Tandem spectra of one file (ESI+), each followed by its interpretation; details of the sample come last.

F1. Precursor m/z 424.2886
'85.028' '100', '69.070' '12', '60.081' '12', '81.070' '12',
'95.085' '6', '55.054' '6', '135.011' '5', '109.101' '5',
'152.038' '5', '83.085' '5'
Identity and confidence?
Low-mass fragments fit 109.101 C8H13+, 95.085 C7H11+, 85.028 C4H5O2+, 81.070 C6H9+, 69.070 C5H9+, 60.081 C3H10N+, 55.054 C4H7+. Commonly read as 85.028 (the acylcarnitine marker), though other structures fit. Formula candidates: C24H42NO3S+ (97% of fragment height). The first would be C24H41NO3S as [M+H]+. Eluted at 417 s.

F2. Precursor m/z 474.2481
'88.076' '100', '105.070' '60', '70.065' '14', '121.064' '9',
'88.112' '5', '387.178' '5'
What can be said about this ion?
Low-mass fragments fit 105.070 C8H9+, 88.112 C5H14N+, 88.076 C4H10NO+, 70.065 C4H8N+. Formula candidates: C26H36NO7+ (94% of fragment height). Eluted at 374 s.

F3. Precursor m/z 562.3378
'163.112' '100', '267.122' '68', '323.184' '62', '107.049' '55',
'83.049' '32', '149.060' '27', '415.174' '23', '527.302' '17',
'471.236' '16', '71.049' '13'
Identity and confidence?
Losses from the precursor: H2O + NH3 to 527.302. [M+NH4]+ of C31H44O8, probably CC(C)(C)c1cc(CCC(=O)OCC(CO)(CO)COC(=O)CCc2ccc(O)c(C(C)(C)C)c2)ccc1O. Confidence 0.71. Eluted at 419 s.
Possible structures for C31H44O8 [M+NH4]+ (probability): CC(C)(C)c1cc(CCC(=O)OCC(CO)(CO)COC(=O)CCc2ccc(O)c(C(C)(C)C)c2)ccc1O (0.71) | other (0.29)

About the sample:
Sample origin: Homo sapiens
Instrument: Q Exactive
Sample metadata: treatment: before Trikafta; clinical group: cystic fibrosis
Data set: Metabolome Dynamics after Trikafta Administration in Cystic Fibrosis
